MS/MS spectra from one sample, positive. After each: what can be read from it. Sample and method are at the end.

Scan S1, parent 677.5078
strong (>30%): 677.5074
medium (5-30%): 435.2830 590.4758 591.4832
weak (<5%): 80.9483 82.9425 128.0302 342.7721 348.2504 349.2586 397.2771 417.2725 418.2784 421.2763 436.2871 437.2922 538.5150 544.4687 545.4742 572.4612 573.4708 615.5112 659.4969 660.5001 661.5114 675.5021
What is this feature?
Tentative formulas, best first: C39H69N2O7+, score 0.53. Top candidate: [M+H]+ of C39H68N2O7. If C39H69N2O7+: peaks explained: 659.4969 C39H67N2O6+, 572.4612 C36H62NO4+, 435.2830 C24H39N2O5+, 417.2725 C24H37N2O4+, 349.2586 C24H33N2+, 348.2504 C21H34NO3+. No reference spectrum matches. Observed at 601 s.

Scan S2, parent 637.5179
strong (>30%): 355.2616 [C24H35O2+] 357.2760 [C24H37O2+] 358.2794
medium (5-30%): 121.1013 123.1171 135.1151 [C10H15+] 147.1147 [C11H15+] 149.1324 161.1306 [C12H17+] 163.1468 [C12H19+] 175.1471 [C13H19+] 184.8881 201.1627 [C15H21+] 211.1447 [C16H19+] 213.1623 [C16H21+] 215.1763 [C16H23+] 217.1957 221.1476 229.1906 247.1661 [C16H23O2+] 261.1823 [C17H25O2+] 321.2514 339.2654 [C24H35O+] 356.2616 471.3403 [C30H47O4+] 578.5216 635.1473
weak (<5%): 81.0676
Identity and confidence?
Likely CCCCCC=CCC=CCCCCCCCC(=O)OC1CCC2(C)C(CCC3C2CC(O)C2(C)C(C(C)CCC(=O)O)CCC32)C1 or a close isomer (C42H70O5, [M+H-H2O]+). Class: Steroids and steroid derivatives. Observed at 607 s.
Candidates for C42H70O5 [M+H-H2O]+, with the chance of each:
  CCCCCC=CCC=CCCCCCCCC(=O)OC1CCC2(C)C(CCC3C2CC(O)C2(C)C(C(C)CCC(=O)O)CCC32)C1 (34%)
  CCCCCC=CCC=CCCCCCCCC(=O)OC1CCC2(C)C(C1)CC(O)C1C2CCC2(C)C(C(C)CCC(=O)O)CCC12 (in silico) (7%)
  something else (59%)

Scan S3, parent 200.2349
strong (>30%): 200.2344 [C13H30N+ precursor]
medium (5-30%): 116.1413 [C7H18N+ (loss of C6H12)]
weak (<5%): 91.0545
Annotation?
The ion is C13H30N+. Observed at 605 s.

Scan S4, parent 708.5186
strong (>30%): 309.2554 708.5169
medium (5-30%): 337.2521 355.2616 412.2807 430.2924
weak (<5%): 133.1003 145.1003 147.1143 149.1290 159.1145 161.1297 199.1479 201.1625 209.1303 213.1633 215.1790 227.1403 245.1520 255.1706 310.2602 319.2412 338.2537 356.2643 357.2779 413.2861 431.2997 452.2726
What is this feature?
By mass alone: 145.1003 C11H13+, 133.1003 C10H13+. Formula: undetermined. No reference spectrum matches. Observed at 596 s.

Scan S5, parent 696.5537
strong (>30%): 323.2703 [C24H35+] 341.2818 [C24H37O+] 414.2989 [C26H40NO3+] 416.3143 [C26H42NO3+] 417.3176 419.2537
medium (5-30%): 135.1145 [C10H15+] 147.1123 149.1303 [C11H17+] 158.0799 [C7H12NO3+] 191.1407 [C13H19O+] 201.1600 [C15H21+] 213.1648 215.1766 [C16H23+] 217.1909 227.1797 243.2089 [C18H27+] 252.1573 [C14H22NO3+] 321.2569 [C24H33+] 324.2787 339.2646 [C24H35O+] 340.2706 342.2865 415.3022 420.2556 471.3397 [C30H47O4+] 472.3487 669.4819
What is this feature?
Ion C44H74NO5+, likely [M+H]+ of C44H73NO5; structure open. Observed at 605 s.
Candidates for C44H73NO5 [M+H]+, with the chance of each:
  CCCCCC=CCC=CCCCCCCCC(=O)OC1CCC2(C)C(CCC3C2CCC2(C)C(C(C)CCC(=O)NCC(=O)O)CCC32)C1 (51%)
  something else (49%)

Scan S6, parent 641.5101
strong (>30%): 145.0591 [C5H9N2O3+] 237.2195 [C16H29O+] 266.2460 [C17H32NO+] 294.2415 [C18H32NO2+] 381.2732 [C21H37N2O4+]
medium (5-30%): 97.0985 106.0477 [C3H8NO3+] 111.1155 [C8H15+] 116.0322 [C4H6NO3+] 121.1000 [C9H13+] 163.0684 [C5H11N2O4+] 219.2072 [C16H27+] 238.2247 251.2363 [C17H31O+] 254.2462 [C16H32NO+] 267.2462 280.2596 [C18H34NO+] 295.2438 308.2580 312.2496 [C18H34NO3+] 313.2525 330.2592 [C18H36NO4+] 382.2773 399.2837 [C21H39N2O5+] 623.4937 [C36H67N2O6+ (loss of H2O)]
weak (<5%): 135.1132 413.2967 [C22H41N2O5+] 624.5023
What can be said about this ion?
Ion C36H69N2O7+, likely [M+H]+ of C36H68N2O7; structure open. Observed at 590 s.
Candidates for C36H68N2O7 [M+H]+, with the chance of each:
  Topostin D (D640), CCCCCCCCCCCCCC(CC(=O)NCC(=O)NC(CO)C(=O)O)OC(=O)CCCCCCCCCCCC(C)C (21%)
  CC(C)CCCCCCCCCCCC(=O)OC(CCCCCCCCCCC(C)C)CC(=O)NCC(=O)NC(CO)C(=O)O (20%)
  NAGlySer 15:0/16:0, CCCCCCCCCCCCCCC(=O)OC(CCCCCCCC)CCCCCCC(=O)NCC(=O)NC(CO)C(=O)O (13%)
  something else (46%)

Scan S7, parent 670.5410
strong (>30%): 339.2649 [C24H35O+] 414.2993 [C26H40NO3+]
medium (5-30%): 158.0786 [C7H12NO3+] 161.1268 163.1449 189.1620 [C14H21+] 201.1586 215.1780 [C16H23+] 229.1922 [C17H25+] 243.2099 [C18H27+] 308.2545 [C19H34NO2+] 318.2028 [C19H28NO3+] 321.2574 322.2570 [C16H36NO5+] 340.2714 415.3021
weak (<5%): 109.0986 147.1134 149.1290 173.1307 189.1259 [C13H17O+] 203.1402 [C14H19O+] 243.1722 [C17H23O+] 244.1744 278.1767 311.2730 396.2896 416.3032
What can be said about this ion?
[M+H-H2O]+ of C42H73NO6; a weak lead is CCCCCCCCCCCCCCCC(=O)OC1CCC2(C)C(CCC3C2CC(O)C2(C)C(C(C)CCC(=O)NCC(=O)O)CCC32)C1 or something close to it. Observed at 600 s.
Candidates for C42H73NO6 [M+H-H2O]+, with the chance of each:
  CCCCCCCCCCCCCCCC(=O)OC1CCC2(C)C(CCC3C2CC(O)C2(C)C(C(C)CCC(=O)NCC(=O)O)CCC32)C1 (54%)
  something else (46%)

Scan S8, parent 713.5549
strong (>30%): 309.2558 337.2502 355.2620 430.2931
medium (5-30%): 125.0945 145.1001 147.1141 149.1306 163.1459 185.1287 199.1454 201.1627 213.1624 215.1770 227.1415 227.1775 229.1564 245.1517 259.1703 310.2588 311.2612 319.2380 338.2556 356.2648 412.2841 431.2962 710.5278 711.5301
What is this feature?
Tentative composition C44H74NO6+. The selected precursor is its M+1 isotope peak. Observed at 597 s.

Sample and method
Species: Homo sapiens
Mass spectrometer: maXis
Preparation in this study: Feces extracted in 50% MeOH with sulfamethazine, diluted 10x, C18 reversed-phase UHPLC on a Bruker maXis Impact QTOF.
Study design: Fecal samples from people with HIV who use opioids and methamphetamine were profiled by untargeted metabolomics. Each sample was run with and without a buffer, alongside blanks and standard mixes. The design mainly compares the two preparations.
Run details: method: C18 RP-UHPLC, Bruker maXis Impact; extract: 50% methanol; treatment: no buffer; material: feces; clinical group: HIV infection with opioid and methamphetamine addiction
Data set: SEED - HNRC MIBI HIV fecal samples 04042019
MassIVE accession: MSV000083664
